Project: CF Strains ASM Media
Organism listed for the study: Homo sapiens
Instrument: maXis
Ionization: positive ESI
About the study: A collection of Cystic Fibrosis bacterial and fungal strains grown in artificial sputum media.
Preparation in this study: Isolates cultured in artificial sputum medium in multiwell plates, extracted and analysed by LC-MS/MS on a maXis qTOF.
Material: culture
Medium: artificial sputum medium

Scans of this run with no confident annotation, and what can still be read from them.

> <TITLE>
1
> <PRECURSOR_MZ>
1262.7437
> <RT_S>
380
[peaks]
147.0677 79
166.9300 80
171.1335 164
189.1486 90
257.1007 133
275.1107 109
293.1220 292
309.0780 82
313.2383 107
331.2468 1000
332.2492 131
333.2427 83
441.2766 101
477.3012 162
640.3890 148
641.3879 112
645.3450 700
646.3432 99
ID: Tentative composition C60H112NO26+. This ion alone may not settle the call. (p = 0.77).
Peaks:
- m/z 189.1486 C10H21O3+
- m/z 257.1007 C12H17O6+
- m/z 275.1107 C12H19O7+
- m/z 293.1220 C12H21O8+
- m/z 313.2383 C18H33O4+
- m/z 331.2468 C18H35O5+
- m/z 333.2427 C21H33O3+
- m/z 441.2766 C31H37O2+
- m/z 477.3012 C31H41O4+

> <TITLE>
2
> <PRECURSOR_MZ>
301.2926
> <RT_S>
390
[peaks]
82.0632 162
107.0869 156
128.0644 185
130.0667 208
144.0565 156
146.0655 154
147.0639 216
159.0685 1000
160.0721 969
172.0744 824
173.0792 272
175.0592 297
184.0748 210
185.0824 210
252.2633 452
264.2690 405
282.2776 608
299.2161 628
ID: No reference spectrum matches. No formula scored well. Low-mass fragments fit 107.0869 C8H11+.

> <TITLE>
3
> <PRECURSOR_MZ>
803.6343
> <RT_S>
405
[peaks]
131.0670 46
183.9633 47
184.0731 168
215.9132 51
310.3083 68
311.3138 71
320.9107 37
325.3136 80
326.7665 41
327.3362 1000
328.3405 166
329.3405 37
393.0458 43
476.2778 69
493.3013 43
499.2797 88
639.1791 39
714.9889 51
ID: Tentative composition C44H88N2O8P+. This ion alone may not settle the call. (p = 0.52).
Peaks:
- m/z 183.9633 C2H3NO7P+
- m/z 184.0731 C5H15NO4P+
- m/z 310.3083 C20H40NO+
- m/z 327.3362 C20H43N2O+
- m/z 476.2778 C23H43NO7P+
- m/z 493.3013 C23H46N2O7P+

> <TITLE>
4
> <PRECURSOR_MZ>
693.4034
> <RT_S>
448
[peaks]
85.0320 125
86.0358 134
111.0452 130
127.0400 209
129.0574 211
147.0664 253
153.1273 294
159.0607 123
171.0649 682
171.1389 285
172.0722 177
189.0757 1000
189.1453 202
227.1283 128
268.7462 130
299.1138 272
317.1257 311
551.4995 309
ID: Tentative composition C34H61O14+. (p = 0.54).
Peaks:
- m/z 111.0452 C6H7O2+
- m/z 127.0400 C6H7O3+
- m/z 147.0664 C6H11O4+
- m/z 153.1273 C10H17O+
- m/z 171.0649 C8H11O4+
- m/z 171.1389 C10H19O2+
- m/z 189.0757 C8H13O5+
- m/z 227.1283 C12H19O4+
- m/z 299.1138 C14H19O7+
- m/z 317.1257 C14H21O8+

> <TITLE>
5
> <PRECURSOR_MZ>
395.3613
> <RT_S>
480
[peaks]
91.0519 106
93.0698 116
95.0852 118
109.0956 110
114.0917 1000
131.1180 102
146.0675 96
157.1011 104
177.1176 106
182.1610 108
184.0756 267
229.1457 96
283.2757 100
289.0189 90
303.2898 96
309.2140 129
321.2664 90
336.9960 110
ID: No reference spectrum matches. No formula scored well. Low-mass fragments fit 157.1011 C12H13+, 93.0698 C7H9+.

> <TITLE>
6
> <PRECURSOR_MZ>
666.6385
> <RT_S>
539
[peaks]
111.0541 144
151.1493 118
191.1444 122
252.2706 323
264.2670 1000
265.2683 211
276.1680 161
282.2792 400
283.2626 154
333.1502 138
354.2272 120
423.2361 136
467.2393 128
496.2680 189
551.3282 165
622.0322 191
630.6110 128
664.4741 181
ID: Probably Cer 42:1;O3, C42H83NO4, as [M+H]+. Much of the strong signal is not assigned to this ion.

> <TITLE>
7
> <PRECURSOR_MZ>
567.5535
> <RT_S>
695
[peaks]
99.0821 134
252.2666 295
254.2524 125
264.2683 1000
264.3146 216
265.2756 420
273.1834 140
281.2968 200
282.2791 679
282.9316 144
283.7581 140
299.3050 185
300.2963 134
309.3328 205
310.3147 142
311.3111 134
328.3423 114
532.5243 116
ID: Tentatively the lipid Cer 36:1;O2 (C36H71NO3, [M+H]+). What was isolated is the M+1 isotope of that ion. (p = 0.51)

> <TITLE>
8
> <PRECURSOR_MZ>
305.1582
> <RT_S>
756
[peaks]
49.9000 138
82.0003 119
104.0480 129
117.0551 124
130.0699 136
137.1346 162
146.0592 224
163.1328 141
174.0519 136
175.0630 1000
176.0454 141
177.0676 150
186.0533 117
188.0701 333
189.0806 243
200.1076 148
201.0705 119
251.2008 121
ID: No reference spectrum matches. No formula scored well. Low-mass fragments fit 163.1328 C8H19O3+, 117.0551 C5H9O3+.

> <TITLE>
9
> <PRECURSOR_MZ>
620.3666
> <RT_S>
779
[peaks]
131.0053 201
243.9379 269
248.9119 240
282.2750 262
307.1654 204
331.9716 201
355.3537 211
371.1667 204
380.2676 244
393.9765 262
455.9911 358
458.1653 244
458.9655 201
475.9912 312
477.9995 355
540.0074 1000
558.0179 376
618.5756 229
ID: Tentative composition C30H54NO12+. The call may need more than this one scan. Much of the strong signal is not assigned to this ion.

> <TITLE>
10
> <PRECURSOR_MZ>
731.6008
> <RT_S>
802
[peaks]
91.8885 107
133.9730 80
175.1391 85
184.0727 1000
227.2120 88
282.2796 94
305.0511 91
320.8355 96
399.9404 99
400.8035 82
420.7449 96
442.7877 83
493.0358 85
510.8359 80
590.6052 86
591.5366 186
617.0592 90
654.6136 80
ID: Composition C41H84N2O6P+; not identified further. A better scan would help confirm this. (p = 0.94).
Peaks:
- m/z 184.0727 C5H15NO4P+
- m/z 227.2120 C13H27N2O+
- m/z 282.2796 C18H36NO+
